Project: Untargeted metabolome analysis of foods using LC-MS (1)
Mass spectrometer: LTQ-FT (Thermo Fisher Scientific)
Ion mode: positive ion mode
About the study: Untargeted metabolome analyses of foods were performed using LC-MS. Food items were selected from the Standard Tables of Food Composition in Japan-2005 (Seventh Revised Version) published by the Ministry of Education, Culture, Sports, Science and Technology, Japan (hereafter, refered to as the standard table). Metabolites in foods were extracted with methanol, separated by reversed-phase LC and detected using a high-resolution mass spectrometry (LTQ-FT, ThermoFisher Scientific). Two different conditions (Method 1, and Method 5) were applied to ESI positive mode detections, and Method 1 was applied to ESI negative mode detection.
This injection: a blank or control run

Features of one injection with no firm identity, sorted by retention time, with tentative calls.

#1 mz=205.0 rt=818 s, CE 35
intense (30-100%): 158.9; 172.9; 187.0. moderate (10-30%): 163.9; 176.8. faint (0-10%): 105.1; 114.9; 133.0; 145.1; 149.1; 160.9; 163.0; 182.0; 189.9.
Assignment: Likely inorganic or metal-containing ion.

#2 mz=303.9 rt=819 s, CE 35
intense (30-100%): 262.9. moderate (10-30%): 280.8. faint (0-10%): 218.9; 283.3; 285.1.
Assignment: Likely inorganic or metal-containing ion.

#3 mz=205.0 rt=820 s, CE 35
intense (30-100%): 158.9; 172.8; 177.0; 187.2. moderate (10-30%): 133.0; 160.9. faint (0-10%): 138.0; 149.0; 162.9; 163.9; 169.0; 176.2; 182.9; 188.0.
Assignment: Likely inorganic or metal-containing ion.

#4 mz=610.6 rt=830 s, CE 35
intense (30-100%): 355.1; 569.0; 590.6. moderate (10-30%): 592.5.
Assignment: Likely inorganic or metal-containing ion.

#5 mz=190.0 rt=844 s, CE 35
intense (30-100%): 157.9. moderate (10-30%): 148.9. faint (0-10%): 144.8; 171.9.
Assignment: Likely inorganic or metal-containing ion.

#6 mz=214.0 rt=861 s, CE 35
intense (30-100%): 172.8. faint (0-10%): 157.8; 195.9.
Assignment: Likely inorganic or metal-containing ion.

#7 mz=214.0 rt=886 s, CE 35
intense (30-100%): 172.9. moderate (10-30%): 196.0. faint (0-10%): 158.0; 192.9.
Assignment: Likely inorganic or metal-containing ion.

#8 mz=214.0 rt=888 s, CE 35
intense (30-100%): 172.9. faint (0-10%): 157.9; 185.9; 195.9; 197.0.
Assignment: Likely inorganic or metal-containing ion. The spectrum may be mixed.

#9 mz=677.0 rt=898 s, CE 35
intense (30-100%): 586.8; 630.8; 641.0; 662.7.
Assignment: Likely inorganic or metal-containing ion.

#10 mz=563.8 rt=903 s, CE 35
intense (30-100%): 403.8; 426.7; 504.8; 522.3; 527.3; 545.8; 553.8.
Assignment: Likely inorganic or metal-containing ion.

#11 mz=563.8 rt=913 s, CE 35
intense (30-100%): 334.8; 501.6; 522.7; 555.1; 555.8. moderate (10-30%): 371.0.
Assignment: Likely inorganic or metal-containing ion.

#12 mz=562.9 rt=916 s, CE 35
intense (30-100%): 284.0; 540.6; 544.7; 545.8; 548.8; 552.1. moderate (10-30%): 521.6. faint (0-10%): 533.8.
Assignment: Likely inorganic or metal-containing ion.

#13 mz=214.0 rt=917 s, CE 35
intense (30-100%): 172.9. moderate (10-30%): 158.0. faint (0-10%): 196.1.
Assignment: Likely inorganic or metal-containing ion.

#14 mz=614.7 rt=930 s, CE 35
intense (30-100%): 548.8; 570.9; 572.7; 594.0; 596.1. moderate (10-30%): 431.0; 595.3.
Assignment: Likely inorganic or metal-containing ion.

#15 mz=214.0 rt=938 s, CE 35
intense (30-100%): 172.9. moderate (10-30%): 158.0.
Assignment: Likely inorganic or metal-containing ion.

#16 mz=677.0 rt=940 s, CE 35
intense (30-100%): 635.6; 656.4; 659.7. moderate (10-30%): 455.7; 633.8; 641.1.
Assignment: Likely inorganic or metal-containing ion.

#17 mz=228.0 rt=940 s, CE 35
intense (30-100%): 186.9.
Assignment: Likely inorganic or metal-containing ion.

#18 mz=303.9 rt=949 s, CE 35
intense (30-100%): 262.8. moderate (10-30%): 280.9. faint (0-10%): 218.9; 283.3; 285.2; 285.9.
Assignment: Likely inorganic or metal-containing ion.

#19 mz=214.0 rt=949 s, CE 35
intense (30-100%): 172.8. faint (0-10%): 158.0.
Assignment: Likely inorganic or metal-containing ion.

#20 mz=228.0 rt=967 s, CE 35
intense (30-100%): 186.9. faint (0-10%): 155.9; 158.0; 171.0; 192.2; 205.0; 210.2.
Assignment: Likely inorganic or metal-containing ion.

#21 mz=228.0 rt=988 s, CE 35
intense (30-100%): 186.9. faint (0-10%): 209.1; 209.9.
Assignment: Likely inorganic or metal-containing ion.

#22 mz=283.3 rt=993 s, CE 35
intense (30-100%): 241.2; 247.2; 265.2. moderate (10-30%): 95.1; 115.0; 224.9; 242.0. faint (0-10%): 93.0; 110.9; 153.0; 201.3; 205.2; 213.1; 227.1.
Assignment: Tentative composition C18H35O2+. This scan alone may not settle the call.

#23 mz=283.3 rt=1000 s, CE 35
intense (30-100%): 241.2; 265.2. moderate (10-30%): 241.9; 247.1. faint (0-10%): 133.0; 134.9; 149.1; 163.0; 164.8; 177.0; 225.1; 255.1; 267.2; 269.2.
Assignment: Tentative composition C18H35O2+. This scan alone may not settle the call.

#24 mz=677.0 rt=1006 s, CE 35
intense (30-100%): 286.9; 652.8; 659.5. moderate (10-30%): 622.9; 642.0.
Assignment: Likely inorganic or metal-containing ion.

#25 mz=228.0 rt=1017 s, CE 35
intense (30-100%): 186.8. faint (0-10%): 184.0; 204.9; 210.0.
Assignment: Likely inorganic or metal-containing ion.

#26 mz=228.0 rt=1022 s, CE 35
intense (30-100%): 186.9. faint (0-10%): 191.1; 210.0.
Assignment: Likely inorganic or metal-containing ion. The spectrum may be mixed.

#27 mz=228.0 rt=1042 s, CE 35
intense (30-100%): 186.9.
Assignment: Likely inorganic or metal-containing ion. The spectrum may be mixed.

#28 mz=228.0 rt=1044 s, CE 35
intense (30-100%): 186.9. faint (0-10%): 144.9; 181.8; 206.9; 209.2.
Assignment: Likely inorganic or metal-containing ion.

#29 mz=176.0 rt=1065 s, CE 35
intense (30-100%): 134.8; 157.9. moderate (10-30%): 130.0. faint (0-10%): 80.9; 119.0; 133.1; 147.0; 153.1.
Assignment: Likely inorganic or metal-containing ion.
